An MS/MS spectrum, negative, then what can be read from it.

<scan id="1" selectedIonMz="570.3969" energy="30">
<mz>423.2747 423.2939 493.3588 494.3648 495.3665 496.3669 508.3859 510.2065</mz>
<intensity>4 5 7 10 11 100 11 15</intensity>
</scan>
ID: Best ion formula, uncertain: C28H59NO8P-. The selected precursor is its M+2 isotope peak. Retention 184 s.

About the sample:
Instrument: ABI Sciex 6600 TripleTOF
This injection: run type: pooled QC; method: HILIC, negative mode; chromatography: HILIC; ACQUITY UPLC BEH Amide (100 x 2.1mm,1.7um); sample source: holobiont; material: Holobiont
Title: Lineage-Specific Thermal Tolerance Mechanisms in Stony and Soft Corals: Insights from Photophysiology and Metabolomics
